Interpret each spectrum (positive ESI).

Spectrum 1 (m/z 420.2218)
strong (>30%): 119.0854 [C9H11+] 161.1319 [C12H17+] 205.1217 [C13H17O2+]
medium (5-30%): 85.0287 [C4H5O2+] 105.0699 [C8H9+] 123.0802 [C8H11O+] 133.1011 [C10H13+] 135.0802 [C9H11O+] 159.1163 [C12H15+] 177.1270 [C12H17O+] 223.1321 [C13H19O3+]
weak (<5%): 74.0969 105.0335 147.0805 161.0957 179.1066 [C11H15O2+] 241.1428 [C13H21O4+] 300.0579
Which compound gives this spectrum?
Ion C19H34NO9+, likely [M+NH4]+ of C19H30O9; structure open. (p = 0.88). CE 27.5.

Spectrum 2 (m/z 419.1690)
strong (>30%): 95.0492 [C6H7O+] 159.0800 [C11H11O+] 170.0722 [C12H10O+•] 183.0644 [C9H11O4+] 187.0746 [C12H11O2+] 203.0696 [C12H11O3+] 217.0855 [C13H13O3+] 219.1009 [C13H15O3+] 231.1006 [C14H15O3+] 299.0540 329.0655 337.0696 353.0641 383.0751 401.1583 [C22H25O7+]
medium (5-30%): 123.0437 [C7H7O2+] 218.0923 325.0688
What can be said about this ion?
[M+H]+ of C22H26O8; best candidate, uncertain: syringaresinol, COc1cc(C2OCC3C(c4cc(OC)c(O)c(OC)c4)OCC23)cc(OC)c1O. (p = 0.58). CE 27.5.
Candidates for C22H26O8 [M+H]+, with the chance of each: syringaresinol, COc1cc(C2OCC3C(c4cc(OC)c(O)c(OC)c4)OCC23)cc(OC)c1O (58%); something else (42%)

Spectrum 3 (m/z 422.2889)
strong (>30%): 149.0229 [C8H5O3+]
medium (5-30%): 57.0705 [C4H9+] 71.0860 [C5H11+]
weak (<5%): 87.0444 92.0935 95.0861 109.1015 121.0291 [C7H5O2+] 127.1115
What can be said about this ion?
Ion C24H40NO5+, likely [M+NH4]+ of C24H36O5; structure open. (p = 0.89). CE 27.5.

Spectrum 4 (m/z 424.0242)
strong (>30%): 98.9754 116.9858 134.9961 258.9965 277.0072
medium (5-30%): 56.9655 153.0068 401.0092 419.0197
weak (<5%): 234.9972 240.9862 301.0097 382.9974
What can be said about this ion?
Likely calcium adduct ion: CaC15H16N2O8S+. (p = 0.50). CE 27.5.

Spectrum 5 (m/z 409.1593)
strong (>30%): 271.1068 [C15H15N2O3+] 409.1588 [C19H25N2O8+ (precursor)]
medium (5-30%): 211.0862 [C13H11N2O+] 225.1015 [C14H13N2O+] 239.0809 241.0961 [C14H13N2O2+] 243.1118 [C14H15N2O2+] 253.0958 267.1122 [C16H15N2O2+] 268.0835 277.1174 [C14H17N2O4+] 285.1226 [C16H17N2O3+] 295.1074 [C17H15N2O3+] 313.1175 [C17H17N2O4+] 323.1020 [C18H15N2O4+] 341.1118 [C18H17N2O5+] 373.1383 [C19H21N2O6+] 391.1486 [C19H23N2O7+]
Which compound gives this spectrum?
Ion C19H25N2O8+, likely [M+H]+ of C19H24N2O8; structure open. (p = 0.77). CE 27.5.

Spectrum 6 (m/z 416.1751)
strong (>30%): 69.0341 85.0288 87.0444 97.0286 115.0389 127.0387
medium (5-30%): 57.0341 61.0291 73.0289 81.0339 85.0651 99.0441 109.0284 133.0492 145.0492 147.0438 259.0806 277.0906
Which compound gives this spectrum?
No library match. No confident formula. By mass alone: 133.0492 C5H9O4+, 127.0387 C6H7O3+, 115.0389 C5H7O3+, 109.0284 C6H5O2+, 99.0441 C5H7O2+, 97.0286 C5H5O2+, 87.0444 C4H7O2+, 85.0651 C5H9O+, 85.0288 C4H5O2+, 81.0339 C5H5O+, 73.0289 C3H5O2+. CE 27.5.

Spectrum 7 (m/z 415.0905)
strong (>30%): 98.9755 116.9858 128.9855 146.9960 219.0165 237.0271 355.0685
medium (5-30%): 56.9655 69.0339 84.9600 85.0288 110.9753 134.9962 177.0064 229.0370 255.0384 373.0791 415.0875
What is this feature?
Likely calcium adduct ion: CaC16H23O10+. (p = 0.73). CE 27.5.

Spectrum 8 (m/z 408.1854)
strong (>30%): 167.0697 [C9H11O3+]
medium (5-30%): 163.0384 [C9H7O3+] 211.0960 [C11H15O4+]
weak (<5%): 85.0288 107.0491 [C7H7O+] 123.0440 135.0437 193.0858
Annotation?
Tentatively COc1cc(CC(O)CO)cc(OC)c1OC1OC(CO)C(O)C(O)C1O or a related isomer (C17H26O10, [M+NH4]+). (p = 0.51). CE 27.5.
Candidates for C17H26O10 [M+NH4]+, with the chance of each: COc1cc(CC(O)CO)cc(OC)c1OC1OC(CO)C(O)C(O)C1O (51%); Todatriol glucoside, COc1cc(CC(O)COC2OC(CO)C(O)C(O)C2O)cc(O)c1OC (10%); COc1cc(CC(O)COC2OC(CO)C(O)C(O)C2O)cc(OC)c1O (6%); something else (33%)

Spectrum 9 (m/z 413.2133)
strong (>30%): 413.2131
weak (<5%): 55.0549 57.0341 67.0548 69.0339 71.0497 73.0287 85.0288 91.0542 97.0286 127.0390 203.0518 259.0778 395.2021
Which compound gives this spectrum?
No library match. No confident formula. Mass differences fit H2O to 395.2021. By mass alone: 127.0390 C6H7O3+, 97.0286 C5H5O2+, 91.0542 C7H7+, 85.0288 C4H5O2+, 73.0287 C3H5O2+, 69.0339 C4H5O+. CE 27.5.

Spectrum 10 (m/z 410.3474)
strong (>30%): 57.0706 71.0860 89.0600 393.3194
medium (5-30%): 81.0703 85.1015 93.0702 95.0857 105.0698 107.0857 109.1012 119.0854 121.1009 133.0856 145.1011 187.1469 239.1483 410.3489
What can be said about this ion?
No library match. No confident formula. By mass alone: 145.1011 C11H13+, 133.0856 C6H13O3+, 121.1009 C9H13+, 119.0854 C9H11+, 109.1012 C8H13+, 107.0857 C8H11+, 105.0698 C8H9+, 95.0857 C7H11+, 93.0702 C7H9+, 89.0600 C4H9O2+, 85.1015 C6H13+, 81.0703 C6H9+, 71.0860 C5H11+. CE 27.5.

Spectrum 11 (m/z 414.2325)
strong (>30%): 57.0342 [C3H5O+] 69.0340 [C4H5O+] 73.0289 [C3H5O2+] 85.0288 [C4H5O2+] 97.0285 [C5H5O2+] 115.0389 [C5H7O3+]
medium (5-30%): 61.0290 [C2H5O2+] 81.0339 [C5H5O+] 87.0443 [C4H7O2+] 109.0285 [C6H5O2+] 127.0387 [C6H7O3+] 133.0492 [C5H9O4+] 145.0491 [C6H9O4+] 163.0596 [C6H11O5+]
weak (<5%): 59.0499 91.0392 [C3H7O3+] 99.0441 [C5H7O2+] 265.1635
What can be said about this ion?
Tentatively hexyl 6-O-pentopyranosylhexopyranoside, CCCCCCOC1OC(COC2OCC(O)C(O)C2O)C(O)C(O)C1O or a related isomer (C17H32O10, [M+NH4]+). Likely class: Fatty Acyls. (p = 0.62). CE 27.5.
Candidates for C17H32O10 [M+NH4]+, with the chance of each: hexyl 6-O-pentopyranosylhexopyranoside, CCCCCCOC1OC(COC2OCC(O)C(O)C2O)C(O)C(O)C1O (62%); 1-Hexanol arabinosylglucoside, CCCCCCOC1OC(COC2OC(CO)C(O)C2O)C(O)C(O)C1O (3%); something else (35%)

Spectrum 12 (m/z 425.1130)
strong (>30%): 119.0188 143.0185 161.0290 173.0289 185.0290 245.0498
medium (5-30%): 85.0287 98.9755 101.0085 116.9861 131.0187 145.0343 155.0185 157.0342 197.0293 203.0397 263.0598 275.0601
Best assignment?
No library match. No confident formula. Mass differences fit C6H10O5 to 263.0598, C6H12O6 to 245.0498, C12H20O10 to 101.0085. By mass alone: 85.0287 C4H5O2+. CE 27.5.

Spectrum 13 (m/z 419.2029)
strong (>30%): 419.2025 [C21H32NaO7+ (precursor)]
medium (5-30%): 203.0516 [C6H12NaO6+]
weak (<5%): 79.0547 [C6H7+] 81.0702 [C6H9+] 91.0545 [C7H7+] 93.0700 [C7H9+] 95.0856 [C7H11+] 105.0701 [C8H9+] 107.0855 [C8H11+] 109.1012 [C8H13+] 119.0854 [C9H11+] 167.0699 [C9H11O3+] 299.0537 315.0854 329.0637 337.0678 353.0650 383.0755
What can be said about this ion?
Ion formula probably C21H32NaO7+. (p = 0.87). CE 27.5.

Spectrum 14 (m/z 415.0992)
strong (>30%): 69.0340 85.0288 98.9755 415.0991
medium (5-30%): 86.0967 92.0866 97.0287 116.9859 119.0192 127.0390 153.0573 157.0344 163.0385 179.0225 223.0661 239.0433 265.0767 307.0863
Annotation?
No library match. No confident formula. By mass alone: 127.0390 C6H7O3+, 97.0287 C5H5O2+, 86.0967 C5H12N+, 85.0288 C4H5O2+. CE 27.5.

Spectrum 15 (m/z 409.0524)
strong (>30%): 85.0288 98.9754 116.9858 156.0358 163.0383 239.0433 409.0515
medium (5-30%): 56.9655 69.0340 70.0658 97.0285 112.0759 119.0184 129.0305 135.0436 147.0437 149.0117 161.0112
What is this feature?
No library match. No confident formula. By mass alone: 112.0759 C6H10NO+, 97.0285 C5H5O2+, 85.0288 C4H5O2+. CE 27.5.

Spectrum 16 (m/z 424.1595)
strong (>30%): 91.0545 [C7H7+]
weak (<5%): 85.0288
Annotation?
Likely trichocarpin, O=C(OCc1ccccc1)c1cc(O)ccc1OC1OC(CO)C(O)C(O)C1O or a close isomer (C20H22O9, [M+NH4]+). (p = 0.84). CE 27.5.
Candidates for C20H22O9 [M+NH4]+, with the chance of each: trichocarpin, O=C(OCc1ccccc1)c1cc(O)ccc1OC1OC(CO)C(O)C(O)C1O (19%); O=C(OCc1ccccc1)c1c(O)cccc1OC1OC(CO)C(O)C(O)C1O (5%); O=C(OCc1ccccc1)c1ccc(O)c(OC2OC(CO)C(O)C(O)C2O)c1 (3%); something else (73%)

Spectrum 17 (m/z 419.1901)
strong (>30%): 69.0341 [C4H5O+] 71.0496 [C4H7O+] 81.0339 [C5H5O+] 81.0703 [C6H9+] 85.0287 [C4H5O2+] 87.0079 [C3H3O3+] 93.0701 [C7H9+] 97.0285 [C5H5O2+] 105.0701 [C8H9+] 107.0856 [C8H11+] 135.1163 [C10H15+] 153.1269 [C10H17O+] 287.0540 299.0540 329.0647 337.0692 353.0646 383.0744
Best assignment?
Ion C19H31O10+, likely [M+H]+ of C19H30O10; structure open. (p = 0.82). CE 27.5.

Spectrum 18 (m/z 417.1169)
strong (>30%): 69.0340 [C4H5O+] 283.0588 [C16H11O5+] 309.0743 313.0693 [C17H13O6+] 335.0898 337.0691 [C19H13O6+] 363.0848 [C21H15O6+] 381.0954 [C21H17O7+]
medium (5-30%): 121.0281 [C7H5O2+] 163.0381 [C9H7O3+] 165.0176 [C8H5O4+] 167.0696 [C9H11O3+] 267.0638 281.0797 [C17H13O4+] 284.0664 295.0589 [C17H11O5+] 321.0747 [C19H13O5+] 399.1050
Identity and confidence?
Tentatively CC1OC(c2c(O)cc3oc(-c4ccc(O)cc4)cc(=O)c3c2O)C(O)C(O)C1O or a related isomer (C21H20O9, [M+H]+). Likely class: Flavonoids. (p = 0.52). CE 27.5.
Candidates for C21H20O9 [M+H]+, with the chance of each: CC1OC(c2c(O)cc3oc(-c4ccc(O)cc4)cc(=O)c3c2O)C(O)C(O)C1O (35%); something else (65%)

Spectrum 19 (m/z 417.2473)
strong (>30%): 71.0497 [C4H7O+] 81.0703 [C6H9+] 93.0701 [C7H9+] 95.0857 [C7H11+] 105.0700 [C8H9+] 107.0856 [C8H11+] 133.1009 [C10H13+] 167.1426 [C11H19O+] 219.1735 [C15H23O+]
medium (5-30%): 55.0549 [C4H7+] 79.0546 [C6H7+] 91.0545 [C7H7+] 119.0853 [C9H11+] 121.1009 [C9H13+] 125.0959 [C8H13O+] 143.1061 [C8H15O2+] 147.1168 [C11H15+] 149.1322 [C11H17+]
What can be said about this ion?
Ion C21H37O8+, likely [M+H]+ of C21H36O8; structure open. (p = 0.81). CE 27.5.

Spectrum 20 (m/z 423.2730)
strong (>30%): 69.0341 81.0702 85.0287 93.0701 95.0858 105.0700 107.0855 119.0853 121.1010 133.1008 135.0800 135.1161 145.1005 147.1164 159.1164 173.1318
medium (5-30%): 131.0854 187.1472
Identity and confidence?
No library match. No confident formula. By mass alone: 173.1318 C13H17+, 159.1164 C12H15+, 147.1164 C11H15+, 145.1005 C11H13+, 135.1161 C10H15+, 135.0800 C9H11O+, 133.1008 C10H13+, 131.0854 C10H11+, 121.1010 C9H13+, 119.0853 C9H11+, 107.0855 C8H11+, 105.0700 C8H9+, 95.0858 C7H11+, 93.0701 C7H9+, 85.0287 C4H5O2+, 81.0702 C6H9+. CE 27.5.

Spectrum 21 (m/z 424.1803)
strong (>30%): 167.0698 [C9H11O3+]
medium (5-30%): 85.0287 [C4H5O2+] 121.0647 [C8H9O+] 131.0490 [C9H7O+] 137.0592 [C8H9O2+] 149.0593 [C9H9O2+] 177.0540 [C10H9O3+] 209.0803 [C11H13O4+] 227.0906 [C11H15O5+]
weak (<5%): 69.0340 91.0544 93.0699 95.0495 97.0285 103.0543 [C8H7+] 107.0492 123.0440 159.0437 [C10H7O2+]
Identity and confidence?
Tentatively COc1cc(C(O)C(CO)OC2OC(CO)C(O)C(O)C2O)cc(OC)c1O or a related isomer (C17H26O11, [M+NH4]+). (p = 0.51). CE 27.5.
Candidates for C17H26O11 [M+NH4]+, with the chance of each: COc1cc(C(O)C(O)CO)cc(OC)c1OC1OC(CO)C(O)C(O)C1O (15%); COc1cc(C(O)C(CO)OC2OC(CO)C(O)C(O)C2O)cc(OC)c1O (13%); COc1cc(C(OC2OC(CO)C(O)C(O)C2O)C(O)CO)cc(OC)c1O (12%); COc1cc(C(O)C(O)COC2OC(CO)C(O)C(O)C2O)cc(OC)c1O (3%); something else (57%)

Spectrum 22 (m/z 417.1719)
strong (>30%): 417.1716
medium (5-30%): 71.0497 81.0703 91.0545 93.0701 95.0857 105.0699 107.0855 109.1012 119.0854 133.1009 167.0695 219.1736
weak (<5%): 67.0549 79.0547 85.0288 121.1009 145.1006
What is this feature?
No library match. Ranked ion formulas (unconfirmed): C23H29O5S+ (score 0.66, explains 87%); C17H30NaO10+ (score 0.28, explains 87%). Under C23H29O5S+: peaks explained: 219.1736 C15H23O+, 167.0695 C9H11O3+, 145.1006 C11H13+, 133.1009 C10H13+, 121.1009 C9H13+, 119.0854 C9H11+, 109.1012 C8H13+, 107.0855 C8H11+, 105.0699 C8H9+, 95.0857 C7H11+, 93.0701 C7H9+, 91.0545 C7H7+, 85.0288 C4H5O2+, 81.0703 C6H9+, 79.0547 C6H7+, 71.0497 C4H7O+, 67.0549 C5H7+. CE 27.5.

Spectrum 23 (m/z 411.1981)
strong (>30%): 411.1978 [C19H32NaO8+ (precursor)]
weak (<5%): 71.0497 [C4H7O+] 85.0287 [C4H5O2+] 249.1455 [C13H22NaO3+]
What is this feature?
Ion C19H32NaO8+, likely [M+Na]+ of C19H32O8; structure open. (p = 0.74). CE 27.5.
Candidates for C19H32O8 [M+Na]+, with the chance of each: CC(O)CCC1C(COC2OC(CO)C(O)C(O)C2O)=CC(=O)CC1(C)C (27%); Excoecarioside A, CC1=CC(=O)CC(C)(COC2OC(CO)C(O)C(O)C2O)C1CCC(C)O (10%); CC(CCC1C2(C)COC1(C)CC(=O)C2)OC1OC(CO)C(O)C(O)C1O (7%); something else (56%)

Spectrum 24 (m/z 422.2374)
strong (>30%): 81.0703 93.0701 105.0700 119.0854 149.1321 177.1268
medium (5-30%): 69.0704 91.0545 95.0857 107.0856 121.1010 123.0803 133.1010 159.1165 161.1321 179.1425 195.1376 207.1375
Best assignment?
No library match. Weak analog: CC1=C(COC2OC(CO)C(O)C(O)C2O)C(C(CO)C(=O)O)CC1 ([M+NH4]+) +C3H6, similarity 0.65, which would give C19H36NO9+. Ranked ion formulas (unconfirmed): C19H36NO9+ (score 0.83, explains 95%). If right, neutral C19H32O9, [M+NH4]+. Under C19H36NO9+: main product ions: 207.1375 C13H19O2+, 195.1376 C12H19O2+, 179.1425 C12H19O+, 177.1268 C12H17O+, 161.1321 C12H17+, 159.1165 C12H15+, 149.1321 C11H17+, 133.1010 C10H13+, 123.0803 C8H11O+, 121.1010 C9H13+, 119.0854 C9H11+, 107.0856 C8H11+, 105.0700 C8H9+, 95.0857 C7H11+, 93.0701 C7H9+, 91.0545 C7H7+, 81.0703 C6H9+, 69.0704 C5H9+. CE 27.5.

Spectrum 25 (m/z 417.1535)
strong (>30%): 81.0703 [C6H9+] 93.0700 [C7H9+] 105.0699 [C8H9+] 133.1008 [C10H13+] 167.0697 [C9H11O3+] 181.0489 [C9H9O4+]
medium (5-30%): 71.0496 [C4H7O+] 91.0545 [C7H7+] 95.0857 [C7H11+] 107.0856 [C8H11+] 109.1012 [C8H13+] 119.0854 [C9H11+] 145.1010 [C11H13+] 173.0592 [C11H9O2+] 191.0700 [C11H11O3+] 201.1630 [C15H21+] 219.1733 417.1531 [C22H25O8+ (precursor)]
Which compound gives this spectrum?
Ion formula probably C22H25O8+. (p = 0.57). CE 27.5.

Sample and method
Organism listed for the study: Nerium oleander
MS platform: Q Exactive
Dataset: Reference metabolome of Nerium oleander, several tissues, redundant spectra removed
